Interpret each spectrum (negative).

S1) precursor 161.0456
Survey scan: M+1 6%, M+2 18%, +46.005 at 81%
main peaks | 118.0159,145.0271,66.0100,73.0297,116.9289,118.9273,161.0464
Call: Tentative composition C6H9O5-. Another ion of the same compound would help confirm this. Eluted at 4.1 min. Energy setting: 40.

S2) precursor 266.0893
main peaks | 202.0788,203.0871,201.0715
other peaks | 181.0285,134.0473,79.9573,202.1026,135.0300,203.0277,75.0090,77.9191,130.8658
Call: Tentative composition C10H12N5O4-. Some main peaks are unassigned, so the spectrum may be mixed. The spectrum may be mixed. Eluted at 4.0 min. Energy setting: 50.

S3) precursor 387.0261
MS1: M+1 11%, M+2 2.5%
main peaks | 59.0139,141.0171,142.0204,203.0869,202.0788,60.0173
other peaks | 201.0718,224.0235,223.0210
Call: Probably not a sample metabolite as such: salt cluster ion, C10H15O10Na4-. Confidence 0.86. Eluted at 4.0 min. Energy setting: 40.

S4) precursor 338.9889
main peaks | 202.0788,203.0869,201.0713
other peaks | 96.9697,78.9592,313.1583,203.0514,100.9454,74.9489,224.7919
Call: Tentative composition C6H13O12P2-. Some main peaks are unassigned, so the spectrum may be mixed. Eluted at 4.0 min. Energy setting: 50.

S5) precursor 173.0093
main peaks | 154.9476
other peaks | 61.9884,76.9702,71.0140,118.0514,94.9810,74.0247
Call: The ion is C6H5O6-. This scan alone may not settle the call. Some main peaks are unassigned, so the spectrum may be mixed. The spectrum may be mixed. Eluted at 4.0 min. Energy setting: 40.

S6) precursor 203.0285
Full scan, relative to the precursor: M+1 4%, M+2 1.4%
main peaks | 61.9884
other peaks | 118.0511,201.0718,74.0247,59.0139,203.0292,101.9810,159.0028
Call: Low-mass fragments fit 74.0247 C2H4NO2-. Eluted at 4.1 min. Energy setting: 40.

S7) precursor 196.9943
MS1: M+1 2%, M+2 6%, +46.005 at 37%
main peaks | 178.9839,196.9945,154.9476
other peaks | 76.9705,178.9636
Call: Likely inorganic or metal-containing ion. This scan alone may not settle the call. Confidence 0.78. Eluted at 4.0 min. Energy setting: 40.

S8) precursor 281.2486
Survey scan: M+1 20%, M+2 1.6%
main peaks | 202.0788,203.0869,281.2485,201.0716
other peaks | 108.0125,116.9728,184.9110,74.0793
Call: The ion is C18H33O2-. Some main peaks are unassigned, so the spectrum may be mixed. Eluted at 4.1 min. Energy setting: 40.

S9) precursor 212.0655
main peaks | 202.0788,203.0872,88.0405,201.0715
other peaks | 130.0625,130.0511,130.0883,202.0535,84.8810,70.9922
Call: Low-mass fragments fit 130.0511 C5H8NO3-, 88.0405 C3H6NO2-. Eluted at 4.0 min. Energy setting: 40.

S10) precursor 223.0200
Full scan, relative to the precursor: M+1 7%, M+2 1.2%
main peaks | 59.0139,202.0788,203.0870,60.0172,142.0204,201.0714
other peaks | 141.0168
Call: Probably not a sample metabolite as such: salt cluster ion, C6H9O6Na2-. This scan alone may not settle the call. Confidence 0.95. Eluted at 4.0 min. Energy setting: 40.

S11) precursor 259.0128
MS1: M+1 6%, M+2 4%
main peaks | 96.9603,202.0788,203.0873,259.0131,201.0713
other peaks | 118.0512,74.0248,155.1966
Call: C6H11O9S-; most likely C6H12O9S as [M-H]-. No structure assigned. Some main peaks are unassigned, so the spectrum may be mixed. Eluted at 4.2 min. Energy setting: 40.

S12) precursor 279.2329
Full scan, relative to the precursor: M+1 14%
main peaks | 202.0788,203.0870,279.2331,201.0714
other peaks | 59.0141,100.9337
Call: Tentative composition C18H31O2-. Some main peaks are unassigned, so the spectrum may be mixed. Eluted at 4.2 min. Energy setting: 40.

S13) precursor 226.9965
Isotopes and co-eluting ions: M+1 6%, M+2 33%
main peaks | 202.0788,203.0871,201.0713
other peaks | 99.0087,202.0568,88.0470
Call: The ion is C6H8ClO7-. Another ion of the same compound would help confirm this. Some main peaks are unassigned, so the spectrum may be mixed. Eluted at 4.1 min. Energy setting: 40.

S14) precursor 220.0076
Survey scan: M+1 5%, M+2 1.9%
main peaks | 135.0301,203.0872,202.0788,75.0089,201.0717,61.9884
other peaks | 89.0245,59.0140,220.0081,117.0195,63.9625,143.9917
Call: No annotation. Eluted at 4.1 min. Energy setting: 40.

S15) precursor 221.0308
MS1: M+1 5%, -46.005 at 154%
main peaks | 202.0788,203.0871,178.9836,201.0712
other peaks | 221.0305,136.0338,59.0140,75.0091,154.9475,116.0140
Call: Tentative composition C7H9O8-. Another ion of the same compound would help confirm this. Some main peaks are unassigned, so the spectrum may be mixed. Eluted at 4.1 min. Energy setting: 50.

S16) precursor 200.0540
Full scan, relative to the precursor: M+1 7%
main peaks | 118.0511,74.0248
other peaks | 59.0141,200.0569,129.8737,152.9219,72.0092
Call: Tentative composition C6H11NNaO5-. Another ion of the same compound would help confirm this. Confidence 0.86. Eluted at 4.1 min. Energy setting: 40.
Peak assignments: 59.0141 C2H3O2- (C4H8NNaO3 lost) | 72.0092 C2H2NO2- (C4H9NaO3 lost) | 74.0248 C2H4NO2- (C4H7NaO3 lost) | 118.0511 C4H8NO3- (C2H3NaO2 lost)

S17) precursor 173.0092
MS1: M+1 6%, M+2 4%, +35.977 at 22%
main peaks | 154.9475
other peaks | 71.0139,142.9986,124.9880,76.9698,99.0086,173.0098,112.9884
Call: The ion is C6H5O6-. Some main peaks are unassigned, so the spectrum may be mixed. Eluted at 4.2 min. Energy setting: 40.

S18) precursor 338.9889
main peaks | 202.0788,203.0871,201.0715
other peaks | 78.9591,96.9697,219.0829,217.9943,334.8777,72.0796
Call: Tentative composition C6H13O12P2-. Some main peaks are unassigned, so the spectrum may be mixed. Eluted at 4.1 min. Energy setting: 50.

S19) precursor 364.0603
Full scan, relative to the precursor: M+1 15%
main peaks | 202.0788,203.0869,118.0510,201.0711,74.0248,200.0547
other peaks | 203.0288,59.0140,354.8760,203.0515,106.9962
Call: Low-mass fragments fit 118.0510 C4H8NO3-, 74.0248 C2H4NO2-. Eluted at 4.0 min. Energy setting: 40.

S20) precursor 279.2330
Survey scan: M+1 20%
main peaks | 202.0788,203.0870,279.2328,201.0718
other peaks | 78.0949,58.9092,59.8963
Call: Tentative composition C18H31O2-. Some main peaks are unassigned, so the spectrum may be mixed. Eluted at 4.1 min. Energy setting: 40.

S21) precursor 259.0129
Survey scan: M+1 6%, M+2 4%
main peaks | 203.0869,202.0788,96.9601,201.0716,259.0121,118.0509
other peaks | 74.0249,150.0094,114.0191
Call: C6H11O9S-; most likely C6H12O9S as [M-H]-. No structure assigned. Some main peaks are unassigned, so the spectrum may be mixed. Eluted at 4.1 min. Energy setting: 40.

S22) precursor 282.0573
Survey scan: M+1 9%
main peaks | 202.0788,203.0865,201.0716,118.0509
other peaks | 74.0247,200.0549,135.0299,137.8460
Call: Low-mass fragments fit 74.0247 C2H4NO2-. Eluted at 4.0 min. Energy setting: 40.

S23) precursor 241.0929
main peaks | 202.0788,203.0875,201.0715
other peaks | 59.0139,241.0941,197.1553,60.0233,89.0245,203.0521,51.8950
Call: Tentative composition C8H17O8-. Some main peaks are unassigned, so the spectrum may be mixed. The spectrum may be mixed. Eluted at 4.2 min. Energy setting: 40.

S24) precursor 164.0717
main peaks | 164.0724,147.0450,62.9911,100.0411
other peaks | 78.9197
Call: C9H10NO2-; most likely C9H11NO2 as [M-H]-. No structure assigned. Confidence 0.82. The spectrum may be mixed. Eluted at 4.1 min. Energy setting: 10.
Peak assignments: 100.0411 C4H6NO2- (C5H4 lost) | 147.0450 C9H7O2- (NH3 lost) | 164.0724 precursor

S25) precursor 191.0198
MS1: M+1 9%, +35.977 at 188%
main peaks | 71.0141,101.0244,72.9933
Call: C6H7O7-; most likely C6H8O7 as [M-H]-. No structure assigned. Confidence 0.85. Eluted at 4.1 min. Energy setting: 30.
Peak assignments: 71.0141 C3H3O2- (C3H4O5 lost) | 72.9933 C2HO3- (C4H6O4 lost) | 101.0244 C4H5O3- (C2H2O4 lost)
Chance of each structure for C6H8O7 [M-H]-: Glucaro-1,4-lactone, O=C1OC(C(O)C(=O)O)C(O)C1O 37% | O=C(O)C(O)C(=O)C(O)C(=O)CO (in silico) 3% | other 60%

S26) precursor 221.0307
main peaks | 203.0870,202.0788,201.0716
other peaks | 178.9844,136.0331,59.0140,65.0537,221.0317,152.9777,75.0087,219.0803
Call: Tentative composition C7H9O8-. Another ion of the same compound would help confirm this. Some main peaks are unassigned, so the spectrum may be mixed. The spectrum may be mixed. Eluted at 4.2 min. Energy setting: 50.

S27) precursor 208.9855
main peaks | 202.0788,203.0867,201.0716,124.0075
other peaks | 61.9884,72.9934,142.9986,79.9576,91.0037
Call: Tentative composition C6H6ClO6-. Another ion of the same compound would help confirm this. Some main peaks are unassigned, so the spectrum may be mixed. The spectrum may be mixed. Eluted at 4.2 min. Energy setting: 40.

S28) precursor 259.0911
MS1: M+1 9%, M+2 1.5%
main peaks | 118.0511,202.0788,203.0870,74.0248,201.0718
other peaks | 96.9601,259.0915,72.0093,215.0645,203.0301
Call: Low-mass fragments fit 118.0511 C4H8NO3-, 74.0248 C2H4NO2-. Eluted at 4.0 min. Energy setting: 40.

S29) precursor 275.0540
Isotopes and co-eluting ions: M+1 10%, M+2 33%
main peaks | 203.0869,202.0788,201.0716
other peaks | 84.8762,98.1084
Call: Tentative composition C8H16ClO8-. Another ion of the same compound would help confirm this. Some main peaks are unassigned, so the spectrum may be mixed. Eluted at 4.1 min. Energy setting: 40.

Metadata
Acquired on: Thermo Orbitrap Exploris 120
Preparation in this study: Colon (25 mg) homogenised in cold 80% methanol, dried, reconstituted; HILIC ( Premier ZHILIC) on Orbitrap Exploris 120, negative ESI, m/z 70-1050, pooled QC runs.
Run type: pooled QC
Sample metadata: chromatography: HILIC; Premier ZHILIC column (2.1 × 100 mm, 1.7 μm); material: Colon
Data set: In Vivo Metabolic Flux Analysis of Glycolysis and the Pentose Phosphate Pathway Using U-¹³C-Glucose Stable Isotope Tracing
